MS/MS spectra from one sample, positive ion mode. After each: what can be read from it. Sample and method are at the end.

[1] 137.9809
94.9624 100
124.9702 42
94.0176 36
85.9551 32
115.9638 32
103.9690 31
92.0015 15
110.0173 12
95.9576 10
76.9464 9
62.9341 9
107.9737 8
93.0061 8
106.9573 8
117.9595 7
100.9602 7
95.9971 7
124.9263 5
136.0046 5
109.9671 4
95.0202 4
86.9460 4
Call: Likely inorganic or metal-containing ion. Elutes at 0.2 min.

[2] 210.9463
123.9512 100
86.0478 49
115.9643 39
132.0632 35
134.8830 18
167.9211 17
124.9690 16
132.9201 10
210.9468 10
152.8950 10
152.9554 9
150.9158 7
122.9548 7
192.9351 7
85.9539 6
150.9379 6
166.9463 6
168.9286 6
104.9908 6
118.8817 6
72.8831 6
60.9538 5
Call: Likely inorganic or metal-containing ion. Elutes at 1.4 min.

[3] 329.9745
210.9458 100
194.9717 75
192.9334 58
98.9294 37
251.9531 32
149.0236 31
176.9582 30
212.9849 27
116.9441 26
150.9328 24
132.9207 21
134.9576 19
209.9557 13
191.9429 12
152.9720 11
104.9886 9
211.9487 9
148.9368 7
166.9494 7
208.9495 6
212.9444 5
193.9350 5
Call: Likely inorganic or metal-containing ion. Elutes at 1.5 min.

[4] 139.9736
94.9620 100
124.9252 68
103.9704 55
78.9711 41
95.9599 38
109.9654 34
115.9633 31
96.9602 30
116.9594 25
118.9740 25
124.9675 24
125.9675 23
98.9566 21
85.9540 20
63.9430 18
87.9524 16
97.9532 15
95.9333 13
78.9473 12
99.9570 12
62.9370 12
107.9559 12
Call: Likely inorganic or metal-containing ion. Elutes at 1.7 min.

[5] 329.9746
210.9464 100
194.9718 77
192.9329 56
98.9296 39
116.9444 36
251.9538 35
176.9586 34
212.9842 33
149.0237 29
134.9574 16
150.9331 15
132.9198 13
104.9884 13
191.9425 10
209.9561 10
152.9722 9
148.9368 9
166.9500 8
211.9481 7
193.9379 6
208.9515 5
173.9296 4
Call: Likely inorganic or metal-containing ion. Elutes at 2.1 min.

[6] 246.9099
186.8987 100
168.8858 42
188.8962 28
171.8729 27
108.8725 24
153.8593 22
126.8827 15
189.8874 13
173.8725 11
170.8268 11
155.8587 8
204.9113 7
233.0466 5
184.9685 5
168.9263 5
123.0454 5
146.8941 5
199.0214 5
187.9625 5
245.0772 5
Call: Likely inorganic or metal-containing ion. Elutes at 2.9 min.

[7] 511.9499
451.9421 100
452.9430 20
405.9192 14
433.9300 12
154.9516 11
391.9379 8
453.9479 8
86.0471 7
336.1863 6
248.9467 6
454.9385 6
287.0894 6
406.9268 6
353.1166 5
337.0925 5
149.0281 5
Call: Likely inorganic or metal-containing ion. Elutes at 3.0 min.

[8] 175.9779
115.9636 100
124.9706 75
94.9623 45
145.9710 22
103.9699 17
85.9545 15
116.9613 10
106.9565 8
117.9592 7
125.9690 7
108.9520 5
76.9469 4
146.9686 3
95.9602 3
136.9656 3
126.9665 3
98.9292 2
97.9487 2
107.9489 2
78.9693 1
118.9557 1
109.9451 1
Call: Likely inorganic or metal-containing ion. Elutes at 3.2 min.

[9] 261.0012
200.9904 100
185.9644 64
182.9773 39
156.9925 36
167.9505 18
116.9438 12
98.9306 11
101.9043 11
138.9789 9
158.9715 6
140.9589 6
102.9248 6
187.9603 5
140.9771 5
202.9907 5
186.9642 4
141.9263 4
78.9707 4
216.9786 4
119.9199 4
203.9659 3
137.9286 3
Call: Likely inorganic or metal-containing ion. Elutes at 3.8 min.

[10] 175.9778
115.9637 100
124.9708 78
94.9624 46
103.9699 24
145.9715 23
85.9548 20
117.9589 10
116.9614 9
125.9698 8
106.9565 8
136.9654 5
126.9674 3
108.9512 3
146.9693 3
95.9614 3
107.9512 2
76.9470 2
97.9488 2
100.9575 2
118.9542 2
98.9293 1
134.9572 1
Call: Likely inorganic or metal-containing ion. Elutes at 4.5 min.

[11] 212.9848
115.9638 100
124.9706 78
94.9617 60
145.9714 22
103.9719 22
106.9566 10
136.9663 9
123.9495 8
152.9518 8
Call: Likely inorganic or metal-containing ion. Elutes at 4.7 min.

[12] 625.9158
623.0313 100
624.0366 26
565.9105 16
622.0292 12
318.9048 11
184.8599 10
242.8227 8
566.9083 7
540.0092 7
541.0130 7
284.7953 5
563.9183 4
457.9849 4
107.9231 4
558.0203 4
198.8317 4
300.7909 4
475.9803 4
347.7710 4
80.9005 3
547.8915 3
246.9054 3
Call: Likely inorganic or metal-containing ion. Elutes at 9.3 min.

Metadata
Acquired on: impact HD
Treatment: coffee extract
Run type: medium control
Setting: anaerobic
Time: 48 h
Medium: diluted BHI
Extract: 50% methanol-water
Dataset: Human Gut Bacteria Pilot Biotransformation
Tags: Anaerobic bacteria, human gut microbiome
